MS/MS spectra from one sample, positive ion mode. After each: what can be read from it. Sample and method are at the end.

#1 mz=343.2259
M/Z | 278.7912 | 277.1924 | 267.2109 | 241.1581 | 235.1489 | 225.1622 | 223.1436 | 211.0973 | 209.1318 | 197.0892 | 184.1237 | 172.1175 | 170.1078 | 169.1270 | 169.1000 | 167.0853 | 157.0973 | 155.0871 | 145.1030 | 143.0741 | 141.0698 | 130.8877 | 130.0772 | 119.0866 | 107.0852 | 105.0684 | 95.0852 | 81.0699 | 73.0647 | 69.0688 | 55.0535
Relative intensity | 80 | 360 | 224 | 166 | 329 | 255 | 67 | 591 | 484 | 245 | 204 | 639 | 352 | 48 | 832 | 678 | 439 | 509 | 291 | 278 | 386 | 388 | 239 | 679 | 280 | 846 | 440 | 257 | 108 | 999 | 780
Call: Ion formula probably C22H31O3+. (p = 0.63). RT = 6.6 min.
Peak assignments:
- 267.2109 C20H27+
- 241.1581 C17H21O+
- 225.1622 C17H21+
- 209.1318 C16H17+
- 184.1237 C14H16+•
- 170.1078 C13H14+•
- 169.1000 C13H13+
- 167.0853 C13H11+
- 141.0698 C11H9+
- 130.0772 C10H10+•
- 107.0852 C8H11+
- 95.0852 C7H11+
- 81.0699 C6H9+
- 73.0647 C4H9O+
- 69.0688 C5H9+
- 55.0535 C4H7+

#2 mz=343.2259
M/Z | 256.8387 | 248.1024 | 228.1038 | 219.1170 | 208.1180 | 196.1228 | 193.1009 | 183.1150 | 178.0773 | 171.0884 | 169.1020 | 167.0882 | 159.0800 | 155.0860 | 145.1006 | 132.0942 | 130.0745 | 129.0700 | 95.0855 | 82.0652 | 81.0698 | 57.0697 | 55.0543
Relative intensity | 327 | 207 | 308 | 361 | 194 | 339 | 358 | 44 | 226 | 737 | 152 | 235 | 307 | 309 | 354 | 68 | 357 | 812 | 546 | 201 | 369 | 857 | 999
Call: Ion formula probably C22H31O3+. (p = 0.78). RT = 6.6 min.
Peak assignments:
- 178.0773 C14H10+•
- 169.1020 C13H13+
- 159.0800 C11H11O+
- 155.0860 C12H11+
- 145.1006 C11H13+
- 129.0700 C10H9+
- 95.0855 C7H11+
- 81.0698 C6H9+
- 57.0697 C4H9+
- 55.0543 C4H7+

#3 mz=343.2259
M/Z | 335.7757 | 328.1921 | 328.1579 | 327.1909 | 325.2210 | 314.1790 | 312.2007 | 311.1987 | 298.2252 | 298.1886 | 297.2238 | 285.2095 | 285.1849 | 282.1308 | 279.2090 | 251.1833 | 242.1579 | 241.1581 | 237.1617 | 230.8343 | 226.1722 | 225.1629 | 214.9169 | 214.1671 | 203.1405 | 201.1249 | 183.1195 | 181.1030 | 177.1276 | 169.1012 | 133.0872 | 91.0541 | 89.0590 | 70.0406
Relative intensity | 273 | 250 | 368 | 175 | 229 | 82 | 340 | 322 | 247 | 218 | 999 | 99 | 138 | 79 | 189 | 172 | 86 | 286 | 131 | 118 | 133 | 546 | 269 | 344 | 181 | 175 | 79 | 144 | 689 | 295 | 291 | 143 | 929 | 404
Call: Ion formula probably C22H31O3+. RT = 6.6 min

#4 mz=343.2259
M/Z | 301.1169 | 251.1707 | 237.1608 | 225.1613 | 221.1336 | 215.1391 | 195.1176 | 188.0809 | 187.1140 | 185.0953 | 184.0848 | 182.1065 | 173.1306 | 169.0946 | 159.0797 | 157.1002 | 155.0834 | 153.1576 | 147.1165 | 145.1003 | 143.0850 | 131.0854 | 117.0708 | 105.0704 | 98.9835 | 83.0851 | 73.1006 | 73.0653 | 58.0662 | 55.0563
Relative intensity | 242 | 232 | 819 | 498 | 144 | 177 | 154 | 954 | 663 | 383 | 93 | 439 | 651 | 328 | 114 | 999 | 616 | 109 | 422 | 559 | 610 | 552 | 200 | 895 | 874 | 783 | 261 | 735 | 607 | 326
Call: Ion formula probably C22H31O3+. Much of the strong signal is not assigned to this ion. RT = 6.6 min

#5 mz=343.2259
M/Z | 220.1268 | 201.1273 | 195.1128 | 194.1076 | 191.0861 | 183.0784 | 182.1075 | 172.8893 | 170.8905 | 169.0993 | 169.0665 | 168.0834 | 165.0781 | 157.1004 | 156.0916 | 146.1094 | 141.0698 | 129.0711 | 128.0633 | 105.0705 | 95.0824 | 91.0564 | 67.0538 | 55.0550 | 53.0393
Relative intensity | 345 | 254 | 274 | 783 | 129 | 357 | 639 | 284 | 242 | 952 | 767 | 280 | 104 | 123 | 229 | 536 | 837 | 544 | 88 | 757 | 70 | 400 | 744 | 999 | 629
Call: Ion formula probably C22H31O3+. (p = 0.82). RT = 6.6 min.
Chance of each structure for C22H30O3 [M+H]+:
- C=CCCCCCc1ccccc1C(=O)CC(CC=C)C(=O)OCC: 10%
- not listed: 90%
Peak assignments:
- 201.1273 C14H17O+
- 194.1076 C15H14+•
- 157.1004 C12H13+
- 146.1094 C11H14+•
- 141.0698 C11H9+
- 105.0705 C8H9+
- 67.0538 C5H7+
- 55.0550 C4H7+
- 53.0393 C4H5+

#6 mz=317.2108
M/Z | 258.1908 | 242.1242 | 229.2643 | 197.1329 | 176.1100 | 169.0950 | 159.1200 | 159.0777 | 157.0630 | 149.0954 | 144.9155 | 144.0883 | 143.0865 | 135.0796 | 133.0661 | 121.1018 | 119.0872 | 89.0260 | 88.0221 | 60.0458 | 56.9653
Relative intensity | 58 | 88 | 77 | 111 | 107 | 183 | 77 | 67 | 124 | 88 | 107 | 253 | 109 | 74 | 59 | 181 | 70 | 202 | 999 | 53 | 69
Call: Ion C20H29O3+, likely [M+H]+ of C20H28O3; structure open. Much of the strong signal is not assigned to this ion. RT = 6.6 min

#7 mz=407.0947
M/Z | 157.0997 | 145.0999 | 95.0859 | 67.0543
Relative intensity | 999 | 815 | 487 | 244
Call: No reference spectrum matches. No confident formula. Small ions: 95.0859 C7H11+, 67.0543 C5H7+. RT = 6.6 min

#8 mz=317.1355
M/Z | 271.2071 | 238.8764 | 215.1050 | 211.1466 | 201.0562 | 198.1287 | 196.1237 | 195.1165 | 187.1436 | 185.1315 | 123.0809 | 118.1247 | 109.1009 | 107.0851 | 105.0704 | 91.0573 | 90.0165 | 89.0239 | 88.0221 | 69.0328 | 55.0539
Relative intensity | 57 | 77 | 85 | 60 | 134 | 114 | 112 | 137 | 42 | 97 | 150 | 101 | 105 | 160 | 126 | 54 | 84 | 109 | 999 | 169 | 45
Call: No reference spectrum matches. No confident formula. Small ions: 123.0809 C8H11O+, 109.1009 C8H13+, 107.0851 C8H11+, 105.0704 C8H9+. RT = 6.7 min

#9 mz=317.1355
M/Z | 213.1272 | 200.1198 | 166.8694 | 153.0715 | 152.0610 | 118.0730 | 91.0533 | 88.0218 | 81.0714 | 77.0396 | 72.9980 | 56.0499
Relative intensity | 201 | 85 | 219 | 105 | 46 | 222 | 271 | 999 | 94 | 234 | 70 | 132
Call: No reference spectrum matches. No confident formula. Small ions: 91.0533 C7H7+, 56.0499 C3H6N+. RT = 6.7 min

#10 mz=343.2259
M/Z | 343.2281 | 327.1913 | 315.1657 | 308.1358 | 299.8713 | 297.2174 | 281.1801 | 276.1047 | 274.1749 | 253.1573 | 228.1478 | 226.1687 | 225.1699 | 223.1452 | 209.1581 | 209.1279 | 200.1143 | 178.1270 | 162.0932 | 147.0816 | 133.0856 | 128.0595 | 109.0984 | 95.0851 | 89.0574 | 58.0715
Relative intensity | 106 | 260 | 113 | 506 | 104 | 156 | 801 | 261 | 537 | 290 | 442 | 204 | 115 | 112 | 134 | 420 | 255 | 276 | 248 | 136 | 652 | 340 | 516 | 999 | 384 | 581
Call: Composition C22H31O3+; not identified further. A better scan would help confirm this. Much of the strong signal is not assigned to this ion. RT = 6.7 min

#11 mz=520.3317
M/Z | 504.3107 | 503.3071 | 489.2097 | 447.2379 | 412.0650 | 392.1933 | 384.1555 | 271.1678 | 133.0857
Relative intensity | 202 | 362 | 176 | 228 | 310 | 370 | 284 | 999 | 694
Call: [M+NH4]+ of C22H46O12, probably undecaethylene glycol, OCCOCCOCCOCCOCCOCCOCCOCCOCCOCCOCCO. (p = 0.83). RT = 6.7 min.
Chance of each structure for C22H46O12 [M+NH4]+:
- undecaethylene glycol, OCCOCCOCCOCCOCCOCCOCCOCCOCCOCCOCCO: 83%
- not listed: 17%
Peak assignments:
- 503.3071 C22H47O12+
- 271.1678 C18H23O2+
- 133.0857 C6H13O3+ from *CCOCCOCCO

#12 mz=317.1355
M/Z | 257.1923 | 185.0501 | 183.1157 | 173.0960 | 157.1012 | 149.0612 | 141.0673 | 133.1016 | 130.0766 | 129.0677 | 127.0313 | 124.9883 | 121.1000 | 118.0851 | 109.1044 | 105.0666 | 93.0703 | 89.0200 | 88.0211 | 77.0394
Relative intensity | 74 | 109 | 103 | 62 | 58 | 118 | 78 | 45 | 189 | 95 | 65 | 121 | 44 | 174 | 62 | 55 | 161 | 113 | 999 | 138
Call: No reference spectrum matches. No confident formula. Small ions: 157.1012 C12H13+, 118.0851 C5H12NO2+, 93.0703 C7H9+, 77.0394 C6H5+. RT = 6.7 min

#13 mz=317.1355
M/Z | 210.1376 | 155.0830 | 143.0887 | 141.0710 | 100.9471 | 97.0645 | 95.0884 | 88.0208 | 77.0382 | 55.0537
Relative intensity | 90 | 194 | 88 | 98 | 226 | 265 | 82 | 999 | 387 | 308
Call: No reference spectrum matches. No confident formula. Losses from the precursor: C6H10O5 to 155.0830. Small ions: 77.0382 C6H5+, 55.0537 C4H7+. RT = 6.7 min

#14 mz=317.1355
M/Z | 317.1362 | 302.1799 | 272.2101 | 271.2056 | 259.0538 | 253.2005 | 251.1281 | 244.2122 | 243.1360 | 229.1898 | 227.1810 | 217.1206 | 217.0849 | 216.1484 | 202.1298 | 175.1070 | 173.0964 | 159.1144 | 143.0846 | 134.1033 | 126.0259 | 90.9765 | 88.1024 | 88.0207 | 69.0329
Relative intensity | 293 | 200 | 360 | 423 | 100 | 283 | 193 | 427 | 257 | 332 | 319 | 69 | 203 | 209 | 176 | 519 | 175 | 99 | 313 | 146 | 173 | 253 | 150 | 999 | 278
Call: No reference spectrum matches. No confident formula. Losses from the precursor: C2H2O3 to 243.1360. Small ions: 143.0846 C11H11+. RT = 6.7 min

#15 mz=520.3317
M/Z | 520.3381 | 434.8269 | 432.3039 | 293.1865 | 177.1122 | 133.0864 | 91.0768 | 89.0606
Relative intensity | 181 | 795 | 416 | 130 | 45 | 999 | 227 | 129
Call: [M+NH4]+ of C22H46O12, probably undecaethylene glycol, OCCOCCOCCOCCOCCOCCOCCOCCOCCOCCOCCO. RT = 6.7 min

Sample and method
Organism: Tolypocladium inflatum
MS platform: 6545 Q-TOF LC/MS
Preparation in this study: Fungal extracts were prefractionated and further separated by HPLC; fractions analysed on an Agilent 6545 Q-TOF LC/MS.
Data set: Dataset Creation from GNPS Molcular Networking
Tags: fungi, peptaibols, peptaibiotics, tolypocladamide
